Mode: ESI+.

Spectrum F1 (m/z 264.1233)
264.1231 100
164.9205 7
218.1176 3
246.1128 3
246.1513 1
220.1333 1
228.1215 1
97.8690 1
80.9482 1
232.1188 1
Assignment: Tentative composition C14H18NO4+. The call may need more than this one scan. RT = 42 s

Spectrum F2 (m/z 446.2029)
411.1233 100
365.1234 89 C18H21O8+ (C2H11NO2 lost)
393.1168 74
393.1557 69 C20H25O8+ (2 H2O + NH3 lost)
383.1324 62 C18H23O9+ (C2H9NO lost)
347.1127 56 C18H19O7+ (C2H13NO3 lost)
333.0967 56 C17H17O7+
305.1017 55
351.1074 53 C17H19O8+ (C3H13NO2 lost)
319.1175 52 C17H19O6+
375.1467 44
347.1494 43 C19H23O6+ (CH9NO4 lost)
259.0966 40
301.1063 38 C17H17O5+
337.1277 38 C17H21O7+
323.1129 38
245.1173 37 C15H17O3+
287.0911 37
Assignment: C20H32NO10+; most likely C20H28O10 as [M+NH4]+. No structure assigned. RT = 259 s

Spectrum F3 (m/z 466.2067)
431.1646 100
449.1805 78 C23H29O9+ (NH3 lost)
413.1510 44
371.1485 44 C21H23O6+ (C2H9NO3 lost)
403.1759 42 C22H27O7+ (CH5NO2 lost)
417.1540 40 C22H25O8+ (CH7NO lost)
353.1377 36 C21H21O5+
325.1431 35 C20H21O4+
385.2063 35
385.1621 33
343.1556 31
399.1432 29 C22H23O7+ (CH9NO2 lost)
413.2063 28
307.1326 28 C20H19O3+
389.1599 27 C21H25O7+ (C2H7NO2 lost)
367.1901 27
357.1699 26 C21H25O5+
367.1578 26
Assignment: Composition C23H32NO9+; not identified further. RT = 379 s

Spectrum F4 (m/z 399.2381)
181.0859 100 C10H13O3+
198.1485 78
167.0706 67 C9H11O3+
227.0917 49 C11H15O5+
157.1008 28 C12H13+
107.0856 27 C8H11+
85.0648 26 C5H9O+
381.2059 25
121.1012 25 C9H13+
153.0915 24 C9H13O2+
95.0856 23 C7H11+
133.1014 22 C10H13+
364.1832 22
111.0440 21 C6H7O2+
170.1549 21
109.1012 20 C8H13+
145.1009 20 C11H13+
321.1821 19
Assignment: Tentative composition C21H35O7+. RT = 534 s

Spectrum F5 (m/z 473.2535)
395.2231 100 C25H31O4+ (C2H6O3 lost)
133.1012 72 C10H13+
349.1786 69
109.0647 68 C7H9O+
441.1861 63
123.0801 59 C8H11O+
157.1015 58 C12H13+
147.1162 52 C11H15+
447.3474 52
83.0492 51 C5H7O+
171.1161 49 C13H15+
135.1167 48 C10H15+
121.1008 47 C9H13+
135.0805 46 C9H11O+
185.1323 43 C14H17+
203.1066 42 C13H15O2+
107.0857 41 C8H11+
199.1490 41 C15H19+
Assignment: Tentative composition C27H37O7+. RT = 568 s

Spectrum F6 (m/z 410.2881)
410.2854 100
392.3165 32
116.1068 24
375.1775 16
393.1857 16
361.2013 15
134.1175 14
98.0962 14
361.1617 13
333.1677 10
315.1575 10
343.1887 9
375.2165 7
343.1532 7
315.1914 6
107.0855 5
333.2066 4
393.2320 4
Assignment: Composition C21H41NNaO5+; not identified further. Another ion of the same compound would help confirm this. RT = 583 s

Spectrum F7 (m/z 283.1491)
114.9614 100 H4O3PS+
171.0240 89 C4H12O3PS+
95.0855 18 C7H11+
81.0700 11 C6H9+
109.1014 10 C8H13+
231.8986 7
169.1588 6
135.1168 6 C10H15+
121.1011 6 C9H13+
227.0863 6 C8H20O3PS+ (C4H8 lost)
265.2174 5
83.0856 4 C6H11+
265.1580 4
223.1483 4
241.8841 3
107.0857 3
93.0702 3
Assignment: C12H28O3PS+; most likely C12H27O3PS as [M+H]+. No structure assigned. RT = 634 s

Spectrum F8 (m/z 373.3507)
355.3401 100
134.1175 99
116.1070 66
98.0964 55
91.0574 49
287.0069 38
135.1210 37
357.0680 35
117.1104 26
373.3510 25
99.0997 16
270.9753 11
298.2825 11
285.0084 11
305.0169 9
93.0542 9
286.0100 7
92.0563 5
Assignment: Tentative composition C22H46NO3+. The selected precursor is its M+1 isotope peak. RT = 671 s

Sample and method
Source given for the study: environmental samples
MS platform: Q Exactive
Preparation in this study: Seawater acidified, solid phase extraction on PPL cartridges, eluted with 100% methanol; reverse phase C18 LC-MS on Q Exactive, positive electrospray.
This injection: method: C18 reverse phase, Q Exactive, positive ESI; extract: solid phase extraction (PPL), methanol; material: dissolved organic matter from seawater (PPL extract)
Dataset: Lab ETNP 2017 and 2018
